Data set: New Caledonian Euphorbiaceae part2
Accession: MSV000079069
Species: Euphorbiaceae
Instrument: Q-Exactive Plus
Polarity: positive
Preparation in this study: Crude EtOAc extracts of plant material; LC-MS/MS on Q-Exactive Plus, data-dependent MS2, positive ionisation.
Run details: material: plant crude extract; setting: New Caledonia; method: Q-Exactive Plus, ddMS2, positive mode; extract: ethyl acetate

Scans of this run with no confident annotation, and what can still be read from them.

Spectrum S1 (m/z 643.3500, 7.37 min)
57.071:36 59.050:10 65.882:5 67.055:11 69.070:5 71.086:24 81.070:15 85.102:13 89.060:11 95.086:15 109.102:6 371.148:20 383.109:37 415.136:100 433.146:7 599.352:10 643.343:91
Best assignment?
Fragments with one fitting formula: 109.102 C8H13+, 95.086 C7H11+, 89.060 C4H9O2+, 85.102 C6H13+, 81.070 C6H9+, 71.086 C5H11+, 69.070 C5H9+, 67.055 C5H7+, 59.050 C3H7O+. No formula scored well. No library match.

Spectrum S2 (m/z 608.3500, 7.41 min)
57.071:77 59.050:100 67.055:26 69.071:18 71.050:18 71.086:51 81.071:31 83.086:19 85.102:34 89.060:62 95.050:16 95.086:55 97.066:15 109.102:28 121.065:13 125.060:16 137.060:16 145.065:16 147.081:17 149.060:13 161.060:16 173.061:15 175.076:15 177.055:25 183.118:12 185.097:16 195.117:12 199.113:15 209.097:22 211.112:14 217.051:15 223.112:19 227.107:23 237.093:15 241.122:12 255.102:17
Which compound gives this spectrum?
Fragments with one fitting formula: 137.060 C8H9O2+, 125.060 C7H9O2+, 121.065 C8H9O+, 109.102 C8H13+, 97.066 C6H9O+, 95.086 C7H11+, 89.060 C4H9O2+. Possible markers: 89.060 (polyethylene glycol unit). No formula scored well. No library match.

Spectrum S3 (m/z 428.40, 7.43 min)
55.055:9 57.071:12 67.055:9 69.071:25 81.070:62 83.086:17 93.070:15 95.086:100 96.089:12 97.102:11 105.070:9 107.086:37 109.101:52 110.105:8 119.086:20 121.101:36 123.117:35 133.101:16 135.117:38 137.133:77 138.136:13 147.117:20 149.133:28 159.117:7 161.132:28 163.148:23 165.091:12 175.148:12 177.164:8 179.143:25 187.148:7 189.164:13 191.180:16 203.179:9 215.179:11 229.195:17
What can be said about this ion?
Fragments with one fitting formula: 163.148 C12H19+, 161.132 C12H17+, 159.117 C12H15+, 149.133 C11H17+, 147.117 C11H15+, 137.133 C10H17+, 135.117 C10H15+, 133.101 C10H13+, 123.117 C9H15+, 121.101 C9H13+, 119.086 C9H11+, 109.101 C8H13+, 107.086 C8H11+, 105.070 C8H9+, 97.102 C7H13+, 95.086 C7H11+, 93.070 C7H9+, 83.086 C6H11+, 81.070 C6H9+, 69.071 C5H9+, 67.055 C5H7+, 55.055 C4H7+. No formula scored well. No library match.

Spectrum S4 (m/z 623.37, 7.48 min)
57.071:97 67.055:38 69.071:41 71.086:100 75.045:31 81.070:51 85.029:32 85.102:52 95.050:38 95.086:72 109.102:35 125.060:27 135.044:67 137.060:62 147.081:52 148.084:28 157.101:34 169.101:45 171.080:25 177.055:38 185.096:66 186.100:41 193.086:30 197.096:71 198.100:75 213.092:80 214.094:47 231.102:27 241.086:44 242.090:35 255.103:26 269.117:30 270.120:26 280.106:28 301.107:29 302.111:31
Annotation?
Fragments with one fitting formula: 169.101 C13H13+, 157.101 C12H13+, 125.060 C7H9O2+, 109.102 C8H13+, 95.086 C7H11+, 95.050 C6H7O+, 85.102 C6H13+, 85.029 C4H5O2+, 81.070 C6H9+, 75.045 C3H7O2+, 71.086 C5H11+, 67.055 C5H7+. No formula scored well. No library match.

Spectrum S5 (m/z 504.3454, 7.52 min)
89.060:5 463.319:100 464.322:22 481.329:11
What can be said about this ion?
No formula scored well. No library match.

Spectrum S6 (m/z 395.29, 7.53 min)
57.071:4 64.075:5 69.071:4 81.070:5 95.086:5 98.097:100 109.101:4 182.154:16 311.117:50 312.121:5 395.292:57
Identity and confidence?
Fragments with one fitting formula: 98.097 C6H12N+, 95.086 C7H11+, 81.070 C6H9+. No formula scored well. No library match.

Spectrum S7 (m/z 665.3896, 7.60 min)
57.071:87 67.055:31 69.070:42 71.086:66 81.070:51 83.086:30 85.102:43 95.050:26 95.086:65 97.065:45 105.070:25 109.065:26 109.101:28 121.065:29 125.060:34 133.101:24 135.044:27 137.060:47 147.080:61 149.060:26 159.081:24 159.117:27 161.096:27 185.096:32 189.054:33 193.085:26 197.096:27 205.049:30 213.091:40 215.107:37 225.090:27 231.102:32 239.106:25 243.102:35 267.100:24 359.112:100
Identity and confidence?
Fragments with one fitting formula: 159.117 C12H15+, 133.101 C10H13+, 125.060 C7H9O2+, 121.065 C8H9O+, 109.101 C8H13+, 109.065 C7H9O+, 105.070 C8H9+, 97.065 C6H9O+, 95.086 C7H11+, 95.050 C6H7O+, 85.102 C6H13+, 83.086 C6H11+, 81.070 C6H9+, 71.086 C5H11+, 69.070 C5H9+, 67.055 C5H7+. No formula scored well. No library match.

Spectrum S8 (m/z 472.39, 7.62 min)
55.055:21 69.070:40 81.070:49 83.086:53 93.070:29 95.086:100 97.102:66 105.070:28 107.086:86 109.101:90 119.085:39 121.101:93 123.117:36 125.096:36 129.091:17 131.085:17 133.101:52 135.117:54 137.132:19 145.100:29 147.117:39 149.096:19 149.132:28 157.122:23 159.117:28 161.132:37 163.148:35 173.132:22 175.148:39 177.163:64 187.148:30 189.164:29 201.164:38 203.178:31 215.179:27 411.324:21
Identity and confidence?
Fragments with one fitting formula: 163.148 C12H19+, 161.132 C12H17+, 159.117 C12H15+, 149.096 C10H13O+, 147.117 C11H15+, 137.132 C10H17+, 135.117 C10H15+, 133.101 C10H13+, 131.085 C10H11+, 129.091 C7H13O2+, 125.096 C8H13O+, 123.117 C9H15+, 121.101 C9H13+, 119.085 C9H11+, 109.101 C8H13+, 107.086 C8H11+, 105.070 C8H9+, 97.102 C7H13+, 95.086 C7H11+, 93.070 C7H9+, 83.086 C6H11+, 81.070 C6H9+, 69.070 C5H9+, 55.055 C4H7+. No formula scored well. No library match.
